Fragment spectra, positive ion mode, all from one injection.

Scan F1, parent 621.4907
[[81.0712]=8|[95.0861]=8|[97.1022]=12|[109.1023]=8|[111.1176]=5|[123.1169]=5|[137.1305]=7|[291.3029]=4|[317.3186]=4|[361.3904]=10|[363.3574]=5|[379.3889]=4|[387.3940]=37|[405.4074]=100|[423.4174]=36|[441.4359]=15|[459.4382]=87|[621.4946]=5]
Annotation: Ion formula C34H69O9+; adduct and structure open. Elutes at 8.6 min.

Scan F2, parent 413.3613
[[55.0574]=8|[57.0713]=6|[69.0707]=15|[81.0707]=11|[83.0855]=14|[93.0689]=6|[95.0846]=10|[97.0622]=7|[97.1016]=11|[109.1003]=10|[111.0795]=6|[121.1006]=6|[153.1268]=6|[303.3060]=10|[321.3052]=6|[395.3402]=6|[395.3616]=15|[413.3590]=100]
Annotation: Ion formula C25H49O4+; adduct and structure open. Confidence 1.00. Elutes at 8.7 min.
Assigned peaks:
m/z 57.0713 C4H9+
m/z 69.0707 C5H9+
m/z 81.0707 C6H9+
m/z 83.0855 C6H11+
m/z 93.0689 C7H9+
m/z 95.0846 C7H11+
m/z 97.1016 C7H13+
m/z 109.1003 C8H13+
m/z 111.0795 C7H11O+
m/z 121.1006 C9H13+
m/z 153.1268 C10H17O+
m/z 303.3060 C22H39+
m/z 413.3590 precursor

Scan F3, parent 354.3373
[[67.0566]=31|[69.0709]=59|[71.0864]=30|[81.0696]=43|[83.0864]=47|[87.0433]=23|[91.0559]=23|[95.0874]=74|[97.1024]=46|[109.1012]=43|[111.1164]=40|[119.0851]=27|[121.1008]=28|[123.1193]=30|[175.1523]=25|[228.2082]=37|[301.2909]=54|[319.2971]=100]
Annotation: Likely formula C22H43NO2 ([M+H]+, ion C22H44NO2+). Confidence 0.75. Elutes at 8.7 min.
Assigned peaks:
m/z 69.0709 C5H9+
m/z 71.0864 C5H11+
m/z 81.0696 C6H9+
m/z 83.0864 C6H11+
m/z 87.0433 C4H7O2+
m/z 97.1024 C7H13+
m/z 109.1012 C8H13+
m/z 111.1164 C8H15+
m/z 119.0851 C9H11+
m/z 121.1008 C9H13+
m/z 301.2909 C22H37+
m/z 319.2971 C22H39O+

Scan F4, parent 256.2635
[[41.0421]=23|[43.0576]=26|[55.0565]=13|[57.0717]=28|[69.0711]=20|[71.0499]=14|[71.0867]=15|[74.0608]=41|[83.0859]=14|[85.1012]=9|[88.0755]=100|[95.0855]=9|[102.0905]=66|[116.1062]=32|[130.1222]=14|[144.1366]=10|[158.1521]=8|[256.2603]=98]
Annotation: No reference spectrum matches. Formula candidates: C16H34NO+, score 0.89. Top candidate: [M+H]+ of C16H33NO. Assuming C16H34NO+: fragment formulas: 130.1222 C7H16NO+, 116.1062 C6H14NO+, 102.0905 C5H12NO+, 95.0855 C7H11+, 88.0755 C4H10NO+, 85.1012 C6H13+, 83.0859 C6H11+, 74.0608 C3H8NO+, 71.0867 C5H11+, 71.0499 C4H7O+, 69.0711 C5H9+. Elutes at 8.7 min.

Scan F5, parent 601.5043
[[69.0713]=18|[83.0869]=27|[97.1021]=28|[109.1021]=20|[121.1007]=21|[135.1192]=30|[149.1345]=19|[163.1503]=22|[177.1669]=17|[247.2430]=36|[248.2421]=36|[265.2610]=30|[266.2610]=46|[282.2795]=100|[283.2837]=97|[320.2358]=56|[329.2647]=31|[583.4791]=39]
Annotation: Ion formula probably C36H70KN2O2+. Another ion of the same compound would help confirm this. Confidence 0.68. Elutes at 8.8 min.
Assigned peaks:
m/z 69.0713 C5H9+
m/z 83.0869 C6H11+
m/z 97.1021 C7H13+
m/z 109.1021 C8H13+
m/z 121.1007 C9H13+
m/z 247.2430 C18H31+
m/z 282.2795 C18H36NO+

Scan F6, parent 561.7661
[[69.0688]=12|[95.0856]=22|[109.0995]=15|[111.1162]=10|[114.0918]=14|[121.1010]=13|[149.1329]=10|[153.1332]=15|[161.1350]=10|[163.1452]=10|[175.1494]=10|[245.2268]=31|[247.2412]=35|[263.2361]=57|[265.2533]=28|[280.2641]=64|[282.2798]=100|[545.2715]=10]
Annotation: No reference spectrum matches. Formula: undetermined. Low-mass fragments fit 149.1329 C11H17+, 111.1162 C8H15+, 95.0856 C7H11+, 69.0688 C5H9+. Elutes at 8.8 min.

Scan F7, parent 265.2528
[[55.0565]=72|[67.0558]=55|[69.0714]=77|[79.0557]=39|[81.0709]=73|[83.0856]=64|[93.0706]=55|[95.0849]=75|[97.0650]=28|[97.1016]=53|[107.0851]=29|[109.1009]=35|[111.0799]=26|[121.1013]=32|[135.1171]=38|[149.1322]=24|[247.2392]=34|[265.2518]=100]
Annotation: Ion formula C18H33O+; adduct and structure open. Likely class: Fatty Acyls. Confidence 1.00. Elutes at 8.8 min.
Assigned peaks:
m/z 79.0557 C6H7+
m/z 81.0709 C6H9+
m/z 83.0856 C6H11+
m/z 93.0706 C7H9+
m/z 95.0849 C7H11+
m/z 97.0650 C6H9O+
m/z 97.1016 C7H13+
m/z 107.0851 C8H11+
m/z 109.1009 C8H13+
m/z 111.0799 C7H11O+
m/z 121.1013 C9H13+
m/z 135.1171 C10H15+
m/z 149.1322 C11H17+
m/z 265.2518 precursor

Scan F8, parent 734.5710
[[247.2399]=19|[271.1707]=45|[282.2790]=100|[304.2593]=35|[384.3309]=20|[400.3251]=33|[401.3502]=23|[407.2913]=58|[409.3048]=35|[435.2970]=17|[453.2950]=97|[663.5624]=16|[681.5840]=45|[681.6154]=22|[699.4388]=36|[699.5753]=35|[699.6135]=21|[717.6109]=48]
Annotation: Ion formula probably C40H81NO8P+. Likely class: Glycerophospholipids. Confidence 0.61. Elutes at 8.8 min.
Assigned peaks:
m/z 271.1707 C18H23O2+
m/z 282.2790 C18H36NO+
m/z 407.2913 C21H44O5P+
m/z 453.2950 C22H46O7P+
Chance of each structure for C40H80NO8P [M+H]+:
0.06 CCCCCCCCCCCCCCCCCCC(=O)OCC(O)COP(=O)(O)OCCNC(=O)CCCCCCCCCCCCCCC
0.06 CCCCCCCCCCCCCCCC(=O)NCCOP(=O)(O)OCC(COCCCCCCCCCCC(C)C)OC(=O)CCCCC
0.05 CCCCCCCCCCCCCCCC(=O)NCCOP(=O)(O)OCC(COCCCCCCCCCCCCCCC(C)C)OC(C)=O
0.03 CCCCCCCCCCCCCCCC(=O)NCCOP(=O)(O)OCC(COCCCCCCCCCCCCC(C)C)OC(=O)CCC
0.80 none of these

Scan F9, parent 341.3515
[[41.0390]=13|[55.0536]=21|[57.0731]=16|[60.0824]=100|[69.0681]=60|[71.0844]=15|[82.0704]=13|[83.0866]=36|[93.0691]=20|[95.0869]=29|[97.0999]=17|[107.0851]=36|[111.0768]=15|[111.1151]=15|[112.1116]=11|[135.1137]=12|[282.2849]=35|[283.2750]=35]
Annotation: Likely formula C21H44N2O ([M+H]+, ion C21H45N2O+). Elutes at 8.8 min.

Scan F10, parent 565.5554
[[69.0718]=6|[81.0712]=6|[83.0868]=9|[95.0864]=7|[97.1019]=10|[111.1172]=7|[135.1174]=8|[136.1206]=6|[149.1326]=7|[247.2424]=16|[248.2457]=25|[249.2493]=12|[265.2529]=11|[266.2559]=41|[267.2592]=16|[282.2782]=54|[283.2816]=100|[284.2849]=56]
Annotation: Possibly a dimer of the ion at 283.2816. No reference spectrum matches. Formula: undetermined. Low-mass fragments fit 149.1326 C11H17+, 135.1174 C10H15+, 111.1172 C8H15+, 97.1019 C7H13+, 95.0864 C7H11+, 83.0868 C6H11+, 81.0712 C6H9+. Elutes at 8.8 min.

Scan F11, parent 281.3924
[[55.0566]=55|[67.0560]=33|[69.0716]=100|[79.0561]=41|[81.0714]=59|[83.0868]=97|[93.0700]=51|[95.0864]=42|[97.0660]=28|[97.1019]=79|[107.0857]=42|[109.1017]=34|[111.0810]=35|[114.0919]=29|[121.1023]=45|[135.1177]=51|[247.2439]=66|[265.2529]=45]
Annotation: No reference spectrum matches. Formula: undetermined. Low-mass fragments fit 81.0714 C6H9+. Elutes at 8.9 min.

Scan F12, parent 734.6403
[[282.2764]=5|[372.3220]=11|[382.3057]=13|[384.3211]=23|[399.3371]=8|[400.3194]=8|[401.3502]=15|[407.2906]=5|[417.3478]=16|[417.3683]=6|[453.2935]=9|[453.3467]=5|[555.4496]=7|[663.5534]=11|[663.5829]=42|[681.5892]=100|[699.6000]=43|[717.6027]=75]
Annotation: Ion formula probably C44H84N3O5+. Another ion of the same compound would help confirm this. Confidence 0.77. Elutes at 8.9 min.
Assigned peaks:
m/z 372.3220 C20H42N3O3+
m/z 382.3057 C21H40N3O3+
m/z 384.3211 C21H42N3O3+
m/z 399.3371 C26H43N2O+
m/z 407.2906 C23H39N2O4+
m/z 417.3478 C26H45N2O2+
m/z 417.3683 C23H49N2O4+
m/z 663.5829 C44H75N2O2+
m/z 681.5892 C44H77N2O3+
m/z 699.6000 C44H79N2O4+

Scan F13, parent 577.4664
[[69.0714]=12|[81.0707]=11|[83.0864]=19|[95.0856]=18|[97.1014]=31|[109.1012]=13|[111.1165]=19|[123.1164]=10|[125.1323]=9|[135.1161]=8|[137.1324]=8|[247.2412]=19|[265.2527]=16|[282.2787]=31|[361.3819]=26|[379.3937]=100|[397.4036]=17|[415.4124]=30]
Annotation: [M+H]+ of C32H64O8; probably CC(O)CCCCCCCCCCCCCCCCCCCCCC(O)CCOC1OC(CO)C(O)C(O)C1O or a near isomer. Likely class: Fatty Acyls. Confidence 0.86. Elutes at 8.9 min.
Assigned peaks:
m/z 69.0714 C5H9+
m/z 81.0707 C6H9+
m/z 83.0864 C6H11+
m/z 95.0856 C7H11+
m/z 97.1014 C7H13+
m/z 109.1012 C8H13+
m/z 111.1165 C8H15+
m/z 123.1164 C9H15+
m/z 125.1323 C9H17+
m/z 135.1161 C10H15+
m/z 137.1324 C10H17+
m/z 247.2412 C18H31+
m/z 265.2527 C18H33O+
m/z 379.3937 C26H51O+
m/z 397.4036 C26H53O2+
m/z 415.4124 C26H55O3+
Chance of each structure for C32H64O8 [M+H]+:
0.41 CC(O)CCCCCCCCCCCCCCCCCCCCCC(O)CCOC1OC(CO)C(O)C(O)C1O
0.59 none of these

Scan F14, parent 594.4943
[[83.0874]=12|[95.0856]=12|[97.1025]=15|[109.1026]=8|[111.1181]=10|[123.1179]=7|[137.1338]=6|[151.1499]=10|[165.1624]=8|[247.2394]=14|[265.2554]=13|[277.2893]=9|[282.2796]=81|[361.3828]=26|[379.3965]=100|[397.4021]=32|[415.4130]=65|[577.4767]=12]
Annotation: Ion formula C32H68NO8+; adduct and structure open. Confidence 0.98. Elutes at 8.9 min.
Assigned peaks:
m/z 95.0856 C7H11+
m/z 97.1025 C7H13+
m/z 109.1026 C8H13+
m/z 111.1181 C8H15+
m/z 123.1179 C9H15+
m/z 137.1338 C10H17+
m/z 277.2893 C20H37+
m/z 282.2796 C18H36NO+
m/z 397.4021 C26H53O2+
m/z 415.4130 C26H55O3+

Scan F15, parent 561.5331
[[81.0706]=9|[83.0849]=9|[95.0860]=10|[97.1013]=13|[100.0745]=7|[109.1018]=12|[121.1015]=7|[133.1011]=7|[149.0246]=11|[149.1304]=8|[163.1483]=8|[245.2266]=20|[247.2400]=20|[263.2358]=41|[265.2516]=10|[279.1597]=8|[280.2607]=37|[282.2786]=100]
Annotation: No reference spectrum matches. Formula: undetermined. Low-mass fragments fit 163.1483 C12H19+, 133.1011 C10H13+, 121.1015 C9H13+, 109.1018 C8H13+, 97.1013 C7H13+, 95.0860 C7H11+, 83.0849 C6H11+, 81.0706 C6H9+. Elutes at 8.9 min.

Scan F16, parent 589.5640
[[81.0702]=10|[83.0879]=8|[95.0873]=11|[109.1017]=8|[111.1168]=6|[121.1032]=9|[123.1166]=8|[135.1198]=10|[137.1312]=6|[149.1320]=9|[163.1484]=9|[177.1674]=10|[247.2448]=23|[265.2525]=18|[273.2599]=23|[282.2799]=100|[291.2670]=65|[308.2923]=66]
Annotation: Ion formula probably C38H73N2O2+. Confidence 0.71. Elutes at 8.9 min.
Assigned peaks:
m/z 81.0702 C6H9+
m/z 109.1017 C8H13+
m/z 111.1168 C8H15+
m/z 123.1166 C9H15+
m/z 137.1312 C10H17+
m/z 149.1320 C11H17+
m/z 163.1484 C12H19+
m/z 265.2525 C18H33O+
m/z 273.2599 C20H33+
m/z 282.2799 C18H36NO+
m/z 291.2670 C20H35O+
m/z 308.2923 C20H38NO+

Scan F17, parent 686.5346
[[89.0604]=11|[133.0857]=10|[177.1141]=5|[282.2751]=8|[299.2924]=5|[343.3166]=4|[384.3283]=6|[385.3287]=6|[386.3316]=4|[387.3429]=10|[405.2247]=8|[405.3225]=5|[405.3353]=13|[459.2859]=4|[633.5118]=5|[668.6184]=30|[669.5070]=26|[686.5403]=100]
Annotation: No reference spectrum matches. Formula: undetermined. Losses from the precursor: NH3 to 669.5070. Low-mass fragments fit 89.0604 C4H9O2+. Elutes at 8.9 min.

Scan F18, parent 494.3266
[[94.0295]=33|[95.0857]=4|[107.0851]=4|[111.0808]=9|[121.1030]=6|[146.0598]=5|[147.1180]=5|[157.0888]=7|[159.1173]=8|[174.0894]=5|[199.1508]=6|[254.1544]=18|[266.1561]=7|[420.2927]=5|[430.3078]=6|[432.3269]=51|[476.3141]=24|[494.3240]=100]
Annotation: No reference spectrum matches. Formula: undetermined. Losses from the precursor: H2O to 476.3141, CH2O2 + H2O to 430.3078. Low-mass fragments fit 159.1173 C12H15+, 147.1180 C11H15+, 95.0857 C7H11+. Elutes at 8.9 min.

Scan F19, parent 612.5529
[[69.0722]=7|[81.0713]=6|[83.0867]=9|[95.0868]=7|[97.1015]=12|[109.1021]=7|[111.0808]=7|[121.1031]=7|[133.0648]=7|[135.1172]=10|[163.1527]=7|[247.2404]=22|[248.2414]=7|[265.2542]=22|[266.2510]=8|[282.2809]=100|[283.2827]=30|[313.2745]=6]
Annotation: Ion formula probably C37H74NO5+. Likely class: Glycerolipids. Confidence 0.83. Elutes at 8.9 min.
Assigned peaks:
m/z 81.0713 C6H9+
m/z 83.0867 C6H11+
m/z 95.0868 C7H11+
m/z 97.1015 C7H13+
m/z 109.1021 C8H13+
m/z 111.0808 C7H11O+
m/z 133.0648 C9H9O+
m/z 135.1172 C10H15+
m/z 247.2404 C18H31+
m/z 265.2542 C18H33O+
m/z 282.2809 C18H36NO+
m/z 313.2745 C19H37O3+

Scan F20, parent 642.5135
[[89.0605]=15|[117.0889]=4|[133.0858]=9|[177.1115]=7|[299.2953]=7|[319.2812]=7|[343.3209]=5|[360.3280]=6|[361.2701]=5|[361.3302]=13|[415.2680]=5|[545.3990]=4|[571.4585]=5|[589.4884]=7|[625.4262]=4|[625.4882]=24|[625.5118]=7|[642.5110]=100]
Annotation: Ion formula probably C33H72NO10+. Confidence 0.83. Elutes at 8.9 min.
Assigned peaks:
m/z 89.0605 C4H9O2+
m/z 133.0858 C6H13O3+
m/z 177.1115 C8H17O4+
m/z 299.2953 C19H39O2+
m/z 343.3209 C21H43O3+
m/z 361.3302 C21H45O4+
m/z 571.4585 C33H63O7+
m/z 625.4882 C33H69O10+
m/z 642.5110 precursor

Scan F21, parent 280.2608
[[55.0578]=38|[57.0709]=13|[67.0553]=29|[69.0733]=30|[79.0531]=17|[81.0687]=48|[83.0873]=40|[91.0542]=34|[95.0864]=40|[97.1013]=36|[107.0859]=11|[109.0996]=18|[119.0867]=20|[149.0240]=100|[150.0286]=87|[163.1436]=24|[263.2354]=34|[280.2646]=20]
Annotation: Ion formula C18H34NO+; adduct and structure open. Some main peaks are unassigned, so the spectrum may be mixed. Elutes at 9.0 min.

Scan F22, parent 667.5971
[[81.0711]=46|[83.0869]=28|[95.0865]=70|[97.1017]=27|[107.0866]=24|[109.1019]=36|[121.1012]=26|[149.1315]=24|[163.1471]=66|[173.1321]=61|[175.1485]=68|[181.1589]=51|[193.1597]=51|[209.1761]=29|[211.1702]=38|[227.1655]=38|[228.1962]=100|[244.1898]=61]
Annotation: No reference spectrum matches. Formula candidates: C40H79N2O5+, score 0.39. Low-mass fragments fit 121.1012 C9H13+, 109.1019 C8H13+, 107.0866 C8H11+, 97.1017 C7H13+, 95.0865 C7H11+, 83.0869 C6H11+, 81.0711 C6H9+. Elutes at 9.0 min.

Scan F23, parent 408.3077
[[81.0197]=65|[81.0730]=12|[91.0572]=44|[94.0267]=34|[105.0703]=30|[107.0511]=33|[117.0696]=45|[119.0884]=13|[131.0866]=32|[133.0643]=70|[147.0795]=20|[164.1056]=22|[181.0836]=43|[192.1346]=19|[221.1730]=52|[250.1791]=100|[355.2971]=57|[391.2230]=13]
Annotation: Ion formula probably C24H42NO4+. The call may need more than this one scan. Confidence 0.60. Elutes at 9.0 min.
Assigned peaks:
m/z 81.0197 CH5O4+
m/z 105.0703 C8H9+
m/z 117.0696 C9H9+
m/z 131.0866 C10H11+
m/z 133.0643 C9H9O+
m/z 147.0795 C10H11O+
m/z 164.1056 C10H14NO+
m/z 221.1730 C11H25O4+
m/z 250.1791 C15H24NO2+

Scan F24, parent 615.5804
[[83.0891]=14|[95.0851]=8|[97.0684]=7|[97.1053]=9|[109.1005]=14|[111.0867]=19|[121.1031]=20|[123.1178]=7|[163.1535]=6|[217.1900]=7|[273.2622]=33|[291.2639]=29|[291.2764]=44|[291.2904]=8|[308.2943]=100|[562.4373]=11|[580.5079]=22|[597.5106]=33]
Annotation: Ion formula probably C40H75N2O2+. Another ion of the same compound would help confirm this. Some main peaks are unassigned, so the spectrum may be mixed. Elutes at 9.0 min.

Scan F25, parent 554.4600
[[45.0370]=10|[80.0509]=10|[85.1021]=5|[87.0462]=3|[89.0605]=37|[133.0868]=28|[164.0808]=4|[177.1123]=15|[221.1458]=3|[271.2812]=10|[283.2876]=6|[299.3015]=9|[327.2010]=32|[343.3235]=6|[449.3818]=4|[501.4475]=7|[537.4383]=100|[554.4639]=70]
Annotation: Tentatively CCCCCCCCCCCCCCCOCCOCCOCCOCCOCCOCCOCCO or a related isomer (C29H60O8, [M+NH4]+). Likely class: Organooxygen compounds. Confidence 0.50. Elutes at 9.0 min.
Assigned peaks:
m/z 85.1021 C6H13+
m/z 327.2010 C14H31O8+
m/z 537.4383 C29H61O8+
m/z 554.4639 precursor
Chance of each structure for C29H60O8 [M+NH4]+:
0.50 CCCCCCCCCCCCCCCOCCOCCOCCOCCOCCOCCOCCO
0.05 CC(C)CCCC(C)CCCC(C)CCOCCOCCOCCOCCOCCOCCOCCO
0.45 none of these

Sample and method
Source given for the study: unidentified soil organisms
Instrument: TripleTOF 5600
Study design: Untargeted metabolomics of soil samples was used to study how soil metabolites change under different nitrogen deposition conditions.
Method: positive mode, TripleTOF 5600
Material: soil
Study: Nitrogen deposition soil samples
